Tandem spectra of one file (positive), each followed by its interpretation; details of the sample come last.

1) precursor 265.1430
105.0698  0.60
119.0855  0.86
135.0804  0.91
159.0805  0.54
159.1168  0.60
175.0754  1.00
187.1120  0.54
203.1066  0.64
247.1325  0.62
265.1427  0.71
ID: Losses from the precursor: H2O to 247.1325, C6H10O4 to 119.0855. Low-mass fragments fit 159.1168 C12H15+, 135.0804 C9H11O+, 119.0855 C9H11+, 105.0698 C8H9+. tR 7.9 min.

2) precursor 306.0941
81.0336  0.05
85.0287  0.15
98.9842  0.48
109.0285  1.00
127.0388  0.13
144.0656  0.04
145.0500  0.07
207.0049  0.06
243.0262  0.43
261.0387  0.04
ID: Low-mass fragments fit 109.0285 C6H5O2+, 85.0287 C4H5O2+, 81.0336 C5H5O+. Tentative formulas, best first: C8H21NO9P+, score 0.14; C13H17NNaO6+, score 0.10. tR 4.6 min.

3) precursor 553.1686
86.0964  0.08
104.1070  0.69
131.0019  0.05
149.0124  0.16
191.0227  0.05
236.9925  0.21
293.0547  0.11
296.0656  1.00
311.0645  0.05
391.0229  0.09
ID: Low-mass fragments fit 104.1070 C5H14NO+, 86.0964 C5H12N+. tR 1.1 min.

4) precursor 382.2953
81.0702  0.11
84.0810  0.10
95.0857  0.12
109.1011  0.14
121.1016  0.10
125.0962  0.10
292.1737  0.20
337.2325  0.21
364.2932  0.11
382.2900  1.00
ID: Low-mass fragments fit 125.0962 C8H13O+, 121.1016 C9H13+, 109.1011 C8H13+, 95.0857 C7H11+, 84.0810 C5H10N+, 81.0702 C6H9+. tR 13.5 min.

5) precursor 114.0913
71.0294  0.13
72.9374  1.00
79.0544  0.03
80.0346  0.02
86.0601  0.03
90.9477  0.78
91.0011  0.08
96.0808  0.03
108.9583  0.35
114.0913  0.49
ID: Ion formula probably C6H12NO+. Much of the strong signal is not assigned to this ion. tR 15.8 min.

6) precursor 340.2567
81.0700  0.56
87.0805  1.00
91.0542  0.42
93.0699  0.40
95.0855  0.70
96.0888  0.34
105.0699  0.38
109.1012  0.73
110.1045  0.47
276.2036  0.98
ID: Ion C20H35O4+, likely [M+H]+ of C20H34O4; structure open. What was isolated is the M+1 isotope of that ion. (p = 0.77). tR 12.5 min.

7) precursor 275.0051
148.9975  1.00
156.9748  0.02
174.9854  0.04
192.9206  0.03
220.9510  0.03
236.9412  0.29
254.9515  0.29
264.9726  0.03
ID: Ion formula probably C4H14NaO8P2+. This ion alone may not settle the call. (p = 0.82). tR 7.0 min.
Peak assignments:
  148.9975 C2H7NaO4P+

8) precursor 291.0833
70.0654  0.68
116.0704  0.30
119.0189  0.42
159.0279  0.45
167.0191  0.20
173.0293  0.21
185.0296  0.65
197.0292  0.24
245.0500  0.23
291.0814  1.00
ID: Low-mass fragments fit 116.0704 C5H10NO2+, 70.0654 C4H8N+. tR 1.4 min.

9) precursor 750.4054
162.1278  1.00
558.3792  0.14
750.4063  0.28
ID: Tentative formulas, best first: C39H60NO13+, score 0.59. Under C39H60NO13+: peaks explained: 558.3792 C33H52NO6+, 162.1278 C11H16N+. tR 8.3 min.

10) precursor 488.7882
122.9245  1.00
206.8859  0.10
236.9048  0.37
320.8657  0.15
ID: Reads as inorganic or metal-containing ion. (p = 0.80). tR 1.0 min.

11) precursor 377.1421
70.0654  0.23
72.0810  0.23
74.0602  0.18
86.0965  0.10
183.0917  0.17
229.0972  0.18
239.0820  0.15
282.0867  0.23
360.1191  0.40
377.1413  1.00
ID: Low-mass fragments fit 86.0965 C5H12N+, 74.0602 C3H8NO+, 72.0810 C4H10N+, 70.0654 C4H8N+. tR 7.4 min.

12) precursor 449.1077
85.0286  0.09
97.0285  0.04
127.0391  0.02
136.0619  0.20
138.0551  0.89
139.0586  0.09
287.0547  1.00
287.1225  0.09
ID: The ion is C21H21O11+. Much of the strong signal is not assigned to this ion. tR 8.7 min.

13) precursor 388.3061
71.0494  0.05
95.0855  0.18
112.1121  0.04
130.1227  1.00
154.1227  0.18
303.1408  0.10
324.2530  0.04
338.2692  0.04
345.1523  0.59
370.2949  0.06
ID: Ion C21H42NO5+, likely [M+H]+ of C21H41NO5; structure open. (p = 0.89). tR 9.3 min.
Peak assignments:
  370.2949 C21H40NO4+ loss of H2O
  324.2530 C19H34NO3+ loss of C2H8O2
  154.1227 C9H16NO+
  130.1227 C7H16NO+
  95.0855 C7H11+
  71.0494 C4H7O+

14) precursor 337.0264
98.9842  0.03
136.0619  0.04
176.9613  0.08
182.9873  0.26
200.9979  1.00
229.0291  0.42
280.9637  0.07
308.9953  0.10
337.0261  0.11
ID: Losses from the precursor: C2H4 to 308.9953. Tentative formulas, best first: C10H14N2O7PS+, score 0.18. tR 7.1 min.

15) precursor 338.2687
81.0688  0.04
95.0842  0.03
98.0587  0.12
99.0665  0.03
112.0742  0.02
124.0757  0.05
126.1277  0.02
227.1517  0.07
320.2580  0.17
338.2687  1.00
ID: The ion is C20H36NO3+. A better scan would help confirm this. (p = 0.98). tR 9.0 min.
Peak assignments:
  338.2687 precursor
  320.2580 C20H34NO2+ loss of H2O
  126.1277 C8H16N+
  124.0757 C7H10NO+

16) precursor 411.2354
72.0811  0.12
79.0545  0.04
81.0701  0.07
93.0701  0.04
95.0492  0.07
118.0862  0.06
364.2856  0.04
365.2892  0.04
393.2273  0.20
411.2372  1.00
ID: Low-mass fragments fit 118.0862 C5H12NO2+, 95.0492 C6H7O+, 93.0701 C7H9+, 81.0701 C6H9+, 79.0545 C6H7+, 72.0811 C4H10N+. tR 9.7 min.

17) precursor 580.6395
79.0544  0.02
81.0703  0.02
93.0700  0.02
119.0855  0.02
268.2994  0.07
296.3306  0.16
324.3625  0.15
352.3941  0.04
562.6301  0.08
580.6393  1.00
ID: Ion C39H82NO+, likely [M+H]+ of C39H81NO; structure open. (p = 0.87). tR 14.0 min.
Peak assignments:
  580.6393 precursor
  562.6301 C39H80N+ loss of H2O
  352.3941 C24H50N+
  324.3625 C22H46N+
  296.3306 C20H42N+
  268.2994 C18H38N+
  81.0703 C6H9+

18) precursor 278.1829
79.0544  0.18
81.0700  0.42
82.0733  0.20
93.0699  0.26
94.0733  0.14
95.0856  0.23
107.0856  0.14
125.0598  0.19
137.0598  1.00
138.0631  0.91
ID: Ion formula probably C17H25O3+. What was isolated is the M+1 isotope of that ion. (p = 0.89). tR 13.3 min.

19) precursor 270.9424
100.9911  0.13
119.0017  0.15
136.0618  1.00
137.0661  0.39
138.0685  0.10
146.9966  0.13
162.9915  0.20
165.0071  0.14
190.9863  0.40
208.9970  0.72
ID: Reads as metal adduct ion. (p = 0.57). tR 2.7 min.

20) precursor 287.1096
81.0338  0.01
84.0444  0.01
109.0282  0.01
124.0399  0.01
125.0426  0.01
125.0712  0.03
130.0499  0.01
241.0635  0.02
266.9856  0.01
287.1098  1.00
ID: Low-mass fragments fit 130.0499 C5H8NO3+, 109.0282 C6H5O2+, 84.0444 C4H6NO+, 81.0338 C5H5O+. tR 4.4 min.

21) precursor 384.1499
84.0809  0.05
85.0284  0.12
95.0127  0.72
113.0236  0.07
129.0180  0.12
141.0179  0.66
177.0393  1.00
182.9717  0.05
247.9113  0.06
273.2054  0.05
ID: Ion formula probably C14H26NO11+. (p = 0.83). tR 3.1 min.
Peak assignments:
  177.0393 C6H9O6+
  141.0179 C6H5O4+
  129.0180 C5H5O4+
  113.0236 C5H5O3+
  95.0127 C5H3O2+
  85.0284 C4H5O2+

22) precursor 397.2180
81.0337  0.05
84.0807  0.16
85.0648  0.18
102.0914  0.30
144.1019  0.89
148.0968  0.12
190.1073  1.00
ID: Tentative formulas, best first: C16H33N2O9+, score 0.50. Under C16H33N2O9+: assigned ions: 190.1073 C8H16NO4+, 148.0968 C6H14NO3+, 144.1019 C7H14NO2+, 102.0914 C5H12NO+, 85.0648 C5H9O+, 84.0807 C5H10N+, 81.0337 C5H5O+. tR 7.2 min.

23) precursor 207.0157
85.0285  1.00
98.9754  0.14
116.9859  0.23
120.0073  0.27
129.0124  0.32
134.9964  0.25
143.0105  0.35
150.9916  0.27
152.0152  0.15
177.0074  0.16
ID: Low-mass fragments fit 85.0285 C4H5O2+. tR 3.1 min.

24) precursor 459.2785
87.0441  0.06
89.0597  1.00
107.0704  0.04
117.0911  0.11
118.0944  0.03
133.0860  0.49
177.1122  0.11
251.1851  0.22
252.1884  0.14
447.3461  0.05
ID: [M+H]+ of C20H42O11, probably decaethylene glycol, OCCOCCOCCOCCOCCOCCOCCOCCOCCOCCO. (p = 0.89). tR 8.3 min.
Peak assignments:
  252.1884 C19H24+•
  251.1851 C12H27O5+
  177.1122 C8H17O4+ (piece *CCOCCOCCOCCO)
  133.0860 C6H13O3+ (piece *CCOCCOCCO)
  117.0911 C6H13O2+
  89.0597 C4H9O2+ (piece *CCOCCO)
  87.0441 C4H7O2+
Possible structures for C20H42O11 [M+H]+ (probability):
  decaethylene glycol, OCCOCCOCCOCCOCCOCCOCCOCCOCCOCCO, p=0.89
  none of these, p=0.11

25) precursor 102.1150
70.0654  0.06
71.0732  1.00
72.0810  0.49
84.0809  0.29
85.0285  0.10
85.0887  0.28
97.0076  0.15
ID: Losses from the precursor: NH3 to 85.0887, CH5N to 71.0732. Low-mass fragments fit 72.0810 C4H10N+. tR 7.5 min.

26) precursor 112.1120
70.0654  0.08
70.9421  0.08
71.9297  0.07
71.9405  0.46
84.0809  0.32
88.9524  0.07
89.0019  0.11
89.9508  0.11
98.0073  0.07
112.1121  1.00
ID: Ion formula probably C7H14N+. This ion alone may not settle the call. tR 7.3 min.

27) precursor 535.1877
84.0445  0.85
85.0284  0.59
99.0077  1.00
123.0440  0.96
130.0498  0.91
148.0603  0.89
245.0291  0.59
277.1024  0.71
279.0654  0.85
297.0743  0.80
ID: Ion formula probably C20H31N4O13+. (p = 0.58). tR 15.6 min.
Peak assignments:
  277.1024 C10H17N2O7+
  245.0291 C9H9O8+
  148.0603 C5H10NO4+
  130.0498 C5H8NO3+
  123.0440 C7H7O2+
  99.0077 C4H3O3+
  85.0284 C4H5O2+
  84.0445 C4H6NO+
Possible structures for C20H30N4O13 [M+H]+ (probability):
  NC(CCC(=O)NC(CCC(=O)O)C(=O)NC(CCC(=O)NC(CCC(=O)O)C(=O)O)C(=O)O)C(=O)O, p=0.08
  NC(CCC(=O)O)C(=O)NC(CCC(=O)NC(CCC(=O)NC(CCC(=O)O)C(=O)O)C(=O)O)C(=O)O, p=0.07
  NC(CCC(=O)NC(CCC(=O)NC(CCC(=O)O)C(=O)NC(CCC(=O)O)C(=O)O)C(=O)O)C(=O)O, p=0.06
  NC(CCC(=O)O)C(=O)NC(CCC(=O)O)C(=O)NC(CCC(=O)O)C(=O)NC(CCC(=O)O)C(=O)O (in silico), p=0.06
  NC(CCC(=O)NC(CCC(=O)NC(CCC(=O)NC(CCC(=O)O)C(=O)O)C(=O)O)C(=O)O)C(=O)O (in silico), p=0.03
  none of these, p=0.70

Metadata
Organism or sample type: Solanum lycopersicum
MS platform: Q Exactive
Run details: material: Seedling; method: Scherzo column, positive ESI, Q Exactive; extract: methanol-water (1:1); time: 24h
Data set: Tomato Endophyte Positive Mode
MassIVE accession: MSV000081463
